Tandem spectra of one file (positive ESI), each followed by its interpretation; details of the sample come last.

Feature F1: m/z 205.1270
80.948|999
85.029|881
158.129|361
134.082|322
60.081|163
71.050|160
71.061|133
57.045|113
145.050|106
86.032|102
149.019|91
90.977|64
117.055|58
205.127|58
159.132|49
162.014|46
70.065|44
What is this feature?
Composition C9H18NO4+; not identified further. What was isolated is the M+1 isotope of that ion. RT = 0.3 min

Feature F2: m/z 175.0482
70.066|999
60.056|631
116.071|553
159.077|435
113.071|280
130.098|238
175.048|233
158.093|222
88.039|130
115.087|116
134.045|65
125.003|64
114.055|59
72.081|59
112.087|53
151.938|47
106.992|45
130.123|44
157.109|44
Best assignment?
Tentative composition C7H8N2NaO2+. Another ion of the same compound would help confirm this. RT = 0.4 min

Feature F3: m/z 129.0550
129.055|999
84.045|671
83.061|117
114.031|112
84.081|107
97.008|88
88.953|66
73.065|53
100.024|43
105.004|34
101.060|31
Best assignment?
Small ions: 84.045 C4H6NO+, 83.061 C4H7N2+, 73.065 C4H9O+. Possible markers: 84.045 (glutamate or glutamine fragment). No confident formula. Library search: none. RT = 0.5 min

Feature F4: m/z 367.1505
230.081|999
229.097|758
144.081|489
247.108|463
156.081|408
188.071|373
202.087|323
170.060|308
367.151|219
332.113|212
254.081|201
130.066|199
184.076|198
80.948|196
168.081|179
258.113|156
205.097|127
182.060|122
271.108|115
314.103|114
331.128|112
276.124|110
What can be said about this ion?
[M+H]+ of C17H22N2O7; probably 1-beta-D-Glucopyranosyl-L-tryptophan, NC(Cc1cn(C2OC(CO)C(O)C(O)C2O)c2ccccc12)C(=O)O or a near isomer. Confidence 0.74. RT = 0.5 min.
Possible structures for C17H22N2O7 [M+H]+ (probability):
  Tryptophan 2-C-mannoside, NC(Cc1c(C2OC(CO)C(O)C(O)C2O)[nH]c2ccccc12)C(=O)O 30%
  O=C(O)C1Cc2c([nH]c3ccccc23)C(C(O)C(O)C(O)C(O)CO)N1 12%
  1-beta-D-Glucopyranosyl-L-tryptophan, NC(Cc1cn(C2OC(CO)C(O)C(O)C2O)c2ccccc12)C(=O)O 10%
  none of these 48%
Peak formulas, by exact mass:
  130.066: C9H8N+
  144.081: C10H10N+
  156.081: C11H10N+
  168.081: C12H10N+ (loss of C5H13NO7)
  170.060: C11H8NO+ (loss of C6H15NO6)
  182.060: C12H8NO+ (loss of C5H15NO6)
  184.076: C12H10NO+ (loss of C5H13NO6)
  188.071: C11H10NO2+ (loss of C6H13NO5)
  202.087: C12H12NO2+ (loss of C5H11NO5)
  205.097: C11H13N2O2+ (loss of C6H10O5)
  229.097: C13H13N2O2+ (loss of C4H10O5)
  230.081: C13H12NO3+ (loss of C4H11NO4)
  247.108: C13H15N2O3+ (loss of C4H8O4)
  254.081: C15H12NO3+ (loss of C2H11NO4)
  258.113: C15H16NO3+ (loss of C2H7NO4)
  271.108: C15H15N2O3+ (loss of C2H8O4)
  276.124: C15H18NO4+ (loss of C2H5NO3)
  314.103: C17H16NO5+ (loss of 2 H2O + NH3)
  367.151: precursor

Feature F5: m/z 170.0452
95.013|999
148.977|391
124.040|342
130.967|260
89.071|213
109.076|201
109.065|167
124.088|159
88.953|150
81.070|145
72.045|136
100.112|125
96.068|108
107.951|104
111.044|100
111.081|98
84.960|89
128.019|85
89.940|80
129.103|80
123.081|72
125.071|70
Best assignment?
Composition C7H8NO4+; not identified further. This scan alone may not settle the call. Some main peaks are unassigned, so the spectrum may be mixed. RT = 0.7 min

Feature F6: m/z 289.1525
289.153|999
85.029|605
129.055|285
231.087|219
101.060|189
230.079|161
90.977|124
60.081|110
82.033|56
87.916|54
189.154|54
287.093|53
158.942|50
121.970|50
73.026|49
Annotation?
Likely formula C14H22N2O3 ([M+Na]+, ion C14H22N2NaO3+). This scan alone may not settle the call. Confidence 0.71. RT = 0.7 min.
Peak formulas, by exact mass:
  60.081: C3H10N+
  85.029: C4H5O2+
  101.060: C5H9O2+ (loss of C9H13N2NaO)
  129.055: C6H9O3+ (loss of C8H13N2Na)
  230.079: C11H13NNaO3+ (loss of C3H9N)
  231.087: C11H14NNaO3+•
  289.153: precursor

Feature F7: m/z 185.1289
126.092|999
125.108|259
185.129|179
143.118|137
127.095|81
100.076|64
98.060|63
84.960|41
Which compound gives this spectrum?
Likely formula C9H16N2O2 ([M+H]+, ion C9H17N2O2+). Confidence 0.88. RT = 0.8 min.
Possible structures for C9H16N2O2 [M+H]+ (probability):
  N-[3-(2-oxopyrrolidin-1-yl)propyl]acetamide, CC(=O)NCCCN1CCCC1=O 44%
  none of these 56%
Peak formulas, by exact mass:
  98.060: C5H8NO+ (loss of C4H9NO)
  100.076: C5H10NO+ (loss of C4H7NO)
  125.108: C7H13N2+ (loss of C2H4O2)
  126.092: C7H12NO+ (loss of C2H5NO)
  143.118: C7H15N2O+ (loss of C2H2O)
  185.129: precursor

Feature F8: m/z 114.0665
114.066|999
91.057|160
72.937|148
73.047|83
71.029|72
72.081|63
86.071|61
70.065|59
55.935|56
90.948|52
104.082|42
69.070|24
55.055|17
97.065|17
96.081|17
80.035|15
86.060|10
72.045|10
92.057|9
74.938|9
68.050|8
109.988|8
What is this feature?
Tentative composition C4H8N3O+. The call may need more than this one scan. RT = 0.8 min

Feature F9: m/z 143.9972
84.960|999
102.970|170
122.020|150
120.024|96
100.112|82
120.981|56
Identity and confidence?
Reads as inorganic or metal-containing ion. This scan alone may not settle the call. Confidence 0.78. RT = 1.3 min

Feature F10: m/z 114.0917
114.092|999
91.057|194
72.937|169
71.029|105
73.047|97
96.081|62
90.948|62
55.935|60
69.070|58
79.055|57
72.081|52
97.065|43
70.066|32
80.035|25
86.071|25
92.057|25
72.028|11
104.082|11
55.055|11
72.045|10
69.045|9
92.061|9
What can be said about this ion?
Likely formula C6H11NO ([M+H]+, ion C6H12NO+). RT = 1.3 min

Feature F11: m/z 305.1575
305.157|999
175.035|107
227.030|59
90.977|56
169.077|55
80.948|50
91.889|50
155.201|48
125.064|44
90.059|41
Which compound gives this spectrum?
Composition C12H26NaO7+; not identified further. Another ion of the same compound would help confirm this. RT = 1.5 min

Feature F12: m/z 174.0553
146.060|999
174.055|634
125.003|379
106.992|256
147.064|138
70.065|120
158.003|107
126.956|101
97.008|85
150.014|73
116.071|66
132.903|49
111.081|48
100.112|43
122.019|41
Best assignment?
Tentative composition C10H8NO2+. The call may need more than this one scan. RT = 1.5 min

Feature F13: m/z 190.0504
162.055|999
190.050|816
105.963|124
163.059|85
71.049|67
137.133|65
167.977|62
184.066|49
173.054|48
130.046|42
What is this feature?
Likely Kynurenic acid, O=C(O)c1cc(=O)c2ccccc2[nH]1 (C10H7NO3, [M+H]+). This scan alone may not settle the call. Confidence 0.71. RT = 1.7 min.
Possible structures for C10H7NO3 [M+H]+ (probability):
  Kynurenic acid, O=C(O)c1cc(=O)c2ccccc2[nH]1 71%
  none of these 29%
Peak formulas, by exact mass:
  162.055: C9H8NO2+ (loss of CO)
  190.050: precursor

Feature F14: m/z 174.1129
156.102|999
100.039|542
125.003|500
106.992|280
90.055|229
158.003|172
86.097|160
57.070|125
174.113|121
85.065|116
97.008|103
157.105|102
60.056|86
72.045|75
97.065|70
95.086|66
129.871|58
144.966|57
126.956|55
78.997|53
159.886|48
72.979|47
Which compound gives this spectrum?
Likely formula C8H15NO3 ([M+H]+, ion C8H16NO3+). Confidence 0.83. RT = 2.0 min.
Peak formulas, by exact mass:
  57.070: C4H9+ (loss of C4H7NO3)
  72.045: C3H6NO+ (loss of C5H10O2)
  85.065: C5H9O+ (loss of C3H7NO2)
  86.097: C5H12N+ (loss of C3H4O3)
  90.055: C3H8NO2+ (loss of C5H8O)
  95.086: C7H11+ (loss of CH5NO3)
  97.065: C6H9O+ (loss of C2H7NO2)
  100.039: C4H6NO2+ (loss of C4H10O)
  156.102: C8H14NO2+ (loss of H2O)
  174.113: precursor

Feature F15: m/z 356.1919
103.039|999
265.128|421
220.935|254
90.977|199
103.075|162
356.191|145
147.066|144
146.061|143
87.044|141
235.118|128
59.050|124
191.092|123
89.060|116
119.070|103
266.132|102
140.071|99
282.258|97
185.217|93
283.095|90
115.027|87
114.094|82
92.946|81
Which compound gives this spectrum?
Tentative composition C14H30NO9+. The call may need more than this one scan. Confidence 0.65. RT = 2.1 min.
Peak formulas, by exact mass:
  59.050: C3H7O+
  87.044: C4H7O2+
  89.060: C4H9O2+
  103.039: C4H7O3+
  103.075: C5H11O2+
  119.070: C5H11O3+
  147.066: C6H11O4+
  191.092: C8H15O5+ (loss of C6H15NO4)
  235.118: C10H19O6+ (loss of C4H11NO3)
  265.128: C11H21O7+ (loss of C3H9NO2)
  356.191: precursor

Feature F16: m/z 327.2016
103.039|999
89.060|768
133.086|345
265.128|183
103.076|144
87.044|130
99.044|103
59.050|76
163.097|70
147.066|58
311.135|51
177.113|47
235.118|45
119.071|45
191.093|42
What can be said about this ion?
Likely heptaethylene glycol, OCCOCCOCCOCCOCCOCCOCCO (C14H30O8, [M+H]+). Confidence 0.79. RT = 2.3 min.
Possible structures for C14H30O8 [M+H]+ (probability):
  heptaethylene glycol, OCCOCCOCCOCCOCCOCCOCCO 79%
  none of these 21%
Peak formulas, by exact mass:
  59.050: C3H7O+
  87.044: C4H7O2+
  89.060: C4H9O2+ from *CCOCCO
  99.044: C5H7O2+
  103.039: C4H7O3+
  103.076: C5H11O2+
  119.071: C5H11O3+ from *COCCOCCO
  133.086: C6H13O3+ from *CCOCCOCCO
  147.066: C6H11O4+ (loss of C8H20O4)
  163.097: C7H15O4+ from *COCCOCCOCCO
  177.113: C8H17O4+ from *CCOCCOCCOCCO
  265.128: C11H21O7+ (loss of C3H10O)

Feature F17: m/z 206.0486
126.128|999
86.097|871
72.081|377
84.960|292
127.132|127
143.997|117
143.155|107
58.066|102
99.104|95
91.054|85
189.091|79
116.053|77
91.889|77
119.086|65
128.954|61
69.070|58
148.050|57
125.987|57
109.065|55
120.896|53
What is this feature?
Small ions: 109.065 C7H9O+, 91.054 C7H7+, 86.097 C5H12N+, 72.081 C4H10N+, 69.070 C5H9+, 58.066 C3H8N+. Possible markers: 86.097 (leucine or isoleucine immonium). No confident formula. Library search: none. RT = 2.4 min

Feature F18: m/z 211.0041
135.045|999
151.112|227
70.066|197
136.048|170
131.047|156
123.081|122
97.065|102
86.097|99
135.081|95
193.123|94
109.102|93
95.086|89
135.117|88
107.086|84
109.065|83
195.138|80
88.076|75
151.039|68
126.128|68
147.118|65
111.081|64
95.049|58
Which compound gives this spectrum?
Mass differences fit SO3 to 131.047. No confident formula. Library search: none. RT = 2.4 min

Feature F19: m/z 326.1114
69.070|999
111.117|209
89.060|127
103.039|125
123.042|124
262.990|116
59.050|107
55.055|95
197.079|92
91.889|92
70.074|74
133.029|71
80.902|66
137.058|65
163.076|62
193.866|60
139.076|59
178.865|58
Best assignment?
Tentatively indol-3-ylacetylglutamine, NC(=O)CCC(NC(=O)Cc1c[nH]c2ccccc12)C(=O)O (C15H17N3O4, [M+Na]+). Another ion of the same compound would help confirm this. Confidence 0.67. RT = 2.5 min.
Peak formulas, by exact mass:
  55.055: C4H7+
  59.050: C3H7O+
  69.070: C5H9+
  103.039: C4H7O3+
  123.042: C5H8NaO2+
  133.029: C8H5O2+ (loss of C7H12N3NaO2)
  137.058: C6H10NaO2+ (loss of C9H7N3O2)
  139.076: C8H11O2+ (loss of C7H6N3NaO2)
  163.076: C10H11O2+ (loss of C5H6N3NaO2)

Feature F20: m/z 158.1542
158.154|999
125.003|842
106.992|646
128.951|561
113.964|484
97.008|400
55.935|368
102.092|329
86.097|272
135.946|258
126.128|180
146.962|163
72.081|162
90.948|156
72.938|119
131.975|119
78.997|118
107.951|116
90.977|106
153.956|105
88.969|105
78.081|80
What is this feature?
Tentative composition C9H20NO+. Some main peaks are unassigned, so the spectrum may be mixed. RT = 2.6 min

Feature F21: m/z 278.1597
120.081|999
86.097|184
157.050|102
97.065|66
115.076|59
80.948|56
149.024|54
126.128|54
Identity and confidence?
Tentative composition C12H24NO6+. This scan alone may not settle the call. Confidence 0.77. RT = 2.6 min.
Peak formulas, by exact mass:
  97.065: C6H9O+ (loss of C6H15NO5)
  115.076: C6H11O2+ (loss of C6H13NO4)
  149.024: C8H5O3+ (loss of C4H19NO3)

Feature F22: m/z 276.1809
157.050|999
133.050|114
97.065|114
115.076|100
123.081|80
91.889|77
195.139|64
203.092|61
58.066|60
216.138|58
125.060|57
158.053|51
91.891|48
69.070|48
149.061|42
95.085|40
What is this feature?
Tentative composition C13H26NO5+. Some main peaks are unassigned, so the spectrum may be mixed. RT = 2.6 min
